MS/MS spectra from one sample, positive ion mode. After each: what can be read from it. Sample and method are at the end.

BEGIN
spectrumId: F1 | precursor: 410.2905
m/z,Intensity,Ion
85.0282,6,C4H5O2+
91.0547,7,C7H7+
93.0696,6,C7H9+
95.0846,6,C7H11+
107.0849,11,C8H11+
109.1015,27,C8H13+
119.0854,23,C9H11+
121.1020,8,C9H13+
133.1010,27,C10H13+
144.1013,14,C7H14NO2+
163.1486,16,C12H19+
189.1637,39,C14H21+
207.1734,11,
410.2907,100,C23H40NO5+ (precursor)
END
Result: Ion C23H40NO5+, likely [M+H]+ of C23H39NO5; structure open. Eluted at 5.5 min.

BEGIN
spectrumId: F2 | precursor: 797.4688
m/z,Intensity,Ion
141.0194,48,
145.0498,14,C6H9O4+
161.1341,14,
163.0592,18,C6H11O5+
163.1460,16,
203.1792,31,C15H23+
215.1789,15,C16H23+
217.1965,21,
221.1898,14,C15H25O+
405.3522,14,C30H45+
423.3636,100,C30H47O+
424.3665,36,
441.3719,81,C30H49O2+
442.3737,30,
END
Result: Tentatively Soyasaponin III, CC1(C)CC(O)C2(C)CCC3(C)C(=CCC4C5(C)CCC(OC6OC(C(=O)O)C(O)C(O)C6OC6OC(CO)C(O)C(O)C6O)C(C)(CO)C5CCC43C)C2C1 or a related isomer (C42H68O14, [M+H]+). Likely class: Prenol lipids. Eluted at 5.5 min.
Candidates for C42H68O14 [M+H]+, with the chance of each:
Soyasaponin III, CC1(C)CC(O)C2(C)CCC3(C)C(=CCC4C5(C)CCC(OC6OC(C(=O)O)C(O)C(O)C6OC6OC(CO)C(O)C(O)C6O)C(C)(CO)C5CCC43C)C2C1: 68%
CC1(C)CC2C3=CCC4C5(C)CCC(OC6OC(C(=O)O)C(O)C(O)C6OC6OC(CO)C(O)C(O)C6O)C(C)(CO)C5CCC4(C)C3(C)CCC2(C)CC1O: 7%
something else: 25%

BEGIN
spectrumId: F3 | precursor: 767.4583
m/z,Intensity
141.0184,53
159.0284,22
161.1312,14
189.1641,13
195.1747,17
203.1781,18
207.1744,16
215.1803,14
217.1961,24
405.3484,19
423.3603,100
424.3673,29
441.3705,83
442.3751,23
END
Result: The ion is C41H67O13+. Eluted at 5.6 min.

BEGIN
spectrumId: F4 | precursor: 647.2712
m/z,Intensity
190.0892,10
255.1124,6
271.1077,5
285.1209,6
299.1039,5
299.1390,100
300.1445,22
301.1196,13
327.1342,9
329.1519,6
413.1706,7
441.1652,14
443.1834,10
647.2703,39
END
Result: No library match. No confident formula. Eluted at 5.8 min.

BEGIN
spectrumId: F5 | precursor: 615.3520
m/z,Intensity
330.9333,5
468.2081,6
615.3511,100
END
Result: Tentative composition C33H52NaO9+. A better scan would help confirm this. Eluted at 5.8 min.

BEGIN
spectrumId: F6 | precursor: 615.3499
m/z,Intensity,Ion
217.0289,11,
299.1353,4,
381.3130,4,
439.3168,100,C27H44NaO3+
440.3239,28,
441.3356,4,
457.3311,31,C29H45O4+
458.3420,5,
558.0108,4,
615.3503,5,C33H52NaO9+ (precursor)
END
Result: Ion C33H52NaO9+, likely [M+Na]+ of C33H52O9; structure open. Likely class: Steroids and steroid derivatives. Eluted at 6.1 min.
Candidates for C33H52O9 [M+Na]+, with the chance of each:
C=C1CCC(O)CC1=CC=C1CCCC2(C)C1CCC2C(C)CCC(OC1OC(C(=O)O)C(O)C(O)C1O)C(C)(C)O: 18%
something else: 82%

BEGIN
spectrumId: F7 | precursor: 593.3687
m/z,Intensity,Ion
109.1014,16,C8H13+
175.1140,15,
193.1933,16,
215.1420,19,
227.1436,18,C16H19O+
229.1610,15,
241.1612,21,
269.1902,19,C19H25O+
363.3075,17,
381.3156,100,C27H41O+
382.3167,25,
399.3251,94,C27H43O2+
400.3293,31,
417.3363,40,C27H45O3+
END
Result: Ion C33H53O9+, likely [M+H]+ of C33H52O9; structure open. Likely class: Steroids and steroid derivatives. Another ion of the same compound would help confirm this. Eluted at 6.1 min.

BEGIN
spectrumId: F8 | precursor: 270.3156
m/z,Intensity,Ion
156.1761,6,
158.1902,49,C10H24N+
159.1955,6,
270.3159,100,C18H40N+ (precursor)
END
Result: Likely Dimethyldioctylammonium, CCCCCCCC[N+](C)(C)CCCCCCCC (C18H40N, [M]+). Likely class: Organonitrogen compounds. Eluted at 6.2 min.
Candidates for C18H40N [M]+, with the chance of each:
Dimethyldioctylammonium, CCCCCCCC[N+](C)(C)CCCCCCCC: 83%
something else: 17%

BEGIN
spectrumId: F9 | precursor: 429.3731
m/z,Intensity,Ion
95.0861,4,
137.0955,7,C9H13O+
145.1042,3,
165.0907,100,C10H13O2+
166.0935,18,
205.1214,11,C13H17O2+
397.3179,3,
END
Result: Ion C29H49O2+, likely [M+H]+ of C29H48O2; structure open. Eluted at 6.2 min.
Candidates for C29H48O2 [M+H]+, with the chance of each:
Cc1c(C)c2c(c(C)c1O)CCC(C)(C=CCC(C)CCCC(C)CCCC(C)C)O2: 19%
Cc1c(C)c2c(c(C)c1O)CCC(C)(CCCC(C)CCCC(C)CCC1CC1C)O2: 5%
C=C(C)C(CCC(C)CCCC(C)C)CCC1(C)CCc2c(C)c(O)c(C)c(C)c2O1: 4%
CCCCCCCCCCCCCC=CCC1(C)CCc2c(C)c(O)c(C)c(C)c2O1: 3%
something else: 69%

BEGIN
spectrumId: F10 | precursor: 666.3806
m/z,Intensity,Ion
122.0608,50,C7H8NO+
128.0539,23,
160.0410,21,
174.0580,100,C7H12NO2S+
189.0681,42,
191.0852,80,
217.0624,20,
235.0728,18,
282.2796,76,C18H36NO+
323.1066,53,
349.0848,66,
386.3099,22,C22H44NO2S+
622.0284,35,
622.3846,22,
END
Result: Tentative composition C34H56N3O8S+. Eluted at 6.3 min.

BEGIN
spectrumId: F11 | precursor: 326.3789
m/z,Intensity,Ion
184.2044,4,
186.2224,13,C12H28N+
187.2241,3,
326.3778,100,C22H48N+ (precursor)
END
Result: [M]+ of C22H48N; probably Didecyl-dimethylammonium, CCCCCCCCCC[N+](C)(C)CCCCCCCCCC or a near isomer. Likely class: Organonitrogen compounds. Eluted at 7.4 min.
Candidates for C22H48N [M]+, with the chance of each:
Didecyl-dimethylammonium, CCCCCCCCCC[N+](C)(C)CCCCCCCCCC: 72%
something else: 28%

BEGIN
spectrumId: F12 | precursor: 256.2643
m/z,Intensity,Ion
88.0769,9,
102.0922,12,C5H12NO+
158.1535,4,C9H20NO+ loss of C7H14
172.1684,4,
186.1885,4,
200.2141,3,
256.2642,100,C16H34NO+ (precursor)
END
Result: Ion C16H34NO+, likely [M+H]+ of C16H33NO; structure open. Eluted at 7.9 min.
Candidates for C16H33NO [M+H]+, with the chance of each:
amylamine-C11:0, CCCCCCCCCCC(=O)NCCCCC: 16%
N-heptyl-7-methyloctanamide, CCCCCCCNC(=O)CCCCCC(C)C: 12%
N-tetradecylacetamide, CCCCCCCCCCCCCCNC(C)=O: 4%
N-dodecylbutanamide, CCCCCCCCCCCCNC(=O)CCC: 4%
something else: 64%

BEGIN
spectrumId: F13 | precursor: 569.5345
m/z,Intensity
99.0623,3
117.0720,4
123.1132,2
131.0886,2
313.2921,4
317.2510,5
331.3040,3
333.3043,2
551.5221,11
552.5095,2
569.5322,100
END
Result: Likely inorganic or metal-containing ion. A better scan would help confirm this. Eluted at 8.5 min.

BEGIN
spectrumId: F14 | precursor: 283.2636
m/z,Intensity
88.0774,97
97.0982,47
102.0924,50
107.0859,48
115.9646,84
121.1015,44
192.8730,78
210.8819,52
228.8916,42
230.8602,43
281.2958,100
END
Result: Tentative composition C18H35O2+. A better scan would help confirm this. Some main peaks are unassigned, so the spectrum may be mixed. Eluted at 8.6 min.

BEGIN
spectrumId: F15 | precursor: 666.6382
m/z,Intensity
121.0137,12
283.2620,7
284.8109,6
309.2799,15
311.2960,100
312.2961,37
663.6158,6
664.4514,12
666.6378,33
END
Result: Tentative composition C42H84NO4+. Eluted at 9.0 min.

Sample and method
Organism or sample type: Acinonyx jubatus
Acquired on: maXis
Material: feces
Method: C18 UHPLC, maXis Q-TOF, positive mode
Extract: 50% methanol
Treatment: beef-only diet
Project: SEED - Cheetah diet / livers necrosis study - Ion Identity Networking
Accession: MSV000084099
